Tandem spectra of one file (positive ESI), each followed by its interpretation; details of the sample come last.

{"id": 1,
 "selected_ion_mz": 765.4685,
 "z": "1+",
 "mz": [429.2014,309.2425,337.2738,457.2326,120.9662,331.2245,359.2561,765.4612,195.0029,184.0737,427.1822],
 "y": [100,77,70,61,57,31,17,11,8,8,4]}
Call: Tentative composition C40H71NaO10P+. RT = 2362 s.
Fragment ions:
765.4612: C40H71NaO10P+ (precursor)
429.2014: C19H35NaO7P+
359.2561: C21H36NaO3+
337.2738: C21H37O3+
331.2245: C19H32NaO3+
309.2425: C19H33O3+
195.0029: C3H9NaO6P+

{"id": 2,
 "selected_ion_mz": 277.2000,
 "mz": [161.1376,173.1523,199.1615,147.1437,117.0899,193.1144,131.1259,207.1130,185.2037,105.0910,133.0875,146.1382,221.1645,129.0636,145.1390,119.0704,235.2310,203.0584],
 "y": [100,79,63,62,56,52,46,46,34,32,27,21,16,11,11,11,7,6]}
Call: Fragments with one fitting formula: 119.0704 C5H11O3+, 105.0910 C5H13O2+. No confident formula. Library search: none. RT = 2388 s

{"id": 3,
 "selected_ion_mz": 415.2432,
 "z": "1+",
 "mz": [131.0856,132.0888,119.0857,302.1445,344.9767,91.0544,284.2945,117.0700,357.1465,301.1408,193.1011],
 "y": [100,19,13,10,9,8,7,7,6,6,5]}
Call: Fragments with one fitting formula: 131.0856 C10H11+, 119.0857 C9H11+, 117.0700 C9H9+, 91.0544 C7H7+. Ranked ion formulas (unconfirmed): C20H35N2O7+ (score 0.15, explains 70%). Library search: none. RT = 2359 s

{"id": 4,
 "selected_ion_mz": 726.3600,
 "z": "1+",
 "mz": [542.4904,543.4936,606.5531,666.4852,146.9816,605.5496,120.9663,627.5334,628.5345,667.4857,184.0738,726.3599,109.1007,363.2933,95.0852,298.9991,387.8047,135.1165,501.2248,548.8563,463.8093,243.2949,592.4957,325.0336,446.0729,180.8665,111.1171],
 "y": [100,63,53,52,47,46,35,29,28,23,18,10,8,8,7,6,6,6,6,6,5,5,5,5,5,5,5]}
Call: Fragments with one fitting formula: 135.1165 C10H15+, 109.1007 C8H13+, 95.0852 C7H11+. No confident formula. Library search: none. RT = 2364 s

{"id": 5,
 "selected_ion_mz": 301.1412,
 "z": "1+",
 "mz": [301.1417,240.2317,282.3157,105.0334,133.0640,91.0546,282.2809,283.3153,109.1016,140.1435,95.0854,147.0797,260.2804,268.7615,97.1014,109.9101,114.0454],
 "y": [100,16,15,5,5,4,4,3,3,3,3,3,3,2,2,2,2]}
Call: Fragments with one fitting formula: 140.1435 C9H18N+, 109.1016 C8H13+, 97.1014 C7H13+, 95.0854 C7H11+, 91.0546 C7H7+. Possible markers: 91.0546 (benzyl or tropylium). No confident formula. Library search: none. RT = 2412 s

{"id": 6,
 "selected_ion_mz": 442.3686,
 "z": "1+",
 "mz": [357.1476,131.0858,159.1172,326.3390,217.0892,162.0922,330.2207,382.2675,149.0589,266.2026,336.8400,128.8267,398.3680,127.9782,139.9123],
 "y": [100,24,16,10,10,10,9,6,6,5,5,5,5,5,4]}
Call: Fragments with one fitting formula: 159.1172 C12H15+, 131.0858 C10H11+. No confident formula. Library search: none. RT = 2369 s

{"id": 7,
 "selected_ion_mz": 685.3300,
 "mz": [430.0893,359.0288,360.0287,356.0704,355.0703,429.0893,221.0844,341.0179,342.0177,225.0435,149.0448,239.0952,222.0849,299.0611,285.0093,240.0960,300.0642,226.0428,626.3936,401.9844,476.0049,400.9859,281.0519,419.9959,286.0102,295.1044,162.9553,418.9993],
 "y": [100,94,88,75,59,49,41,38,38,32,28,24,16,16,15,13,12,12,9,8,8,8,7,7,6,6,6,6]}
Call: Reads as siloxane background ion. Confidence 0.95. RT = 2373 s

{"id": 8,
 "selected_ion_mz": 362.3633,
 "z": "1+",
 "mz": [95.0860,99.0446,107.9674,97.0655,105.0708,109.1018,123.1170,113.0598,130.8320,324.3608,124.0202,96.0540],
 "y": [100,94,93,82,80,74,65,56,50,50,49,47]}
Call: Tentative composition C21H48NO3+. Another ion of the same compound would help confirm this. RT = 2361 s

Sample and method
Species: Homo sapiens
MS platform: LTQ Orbitrap Velos
Time: 36 h
Extract: MPLEx chloroform/methanol, lipid phase
Treatment: icMERS-CoV infection
Material: primary human airway epithelial cells
Method: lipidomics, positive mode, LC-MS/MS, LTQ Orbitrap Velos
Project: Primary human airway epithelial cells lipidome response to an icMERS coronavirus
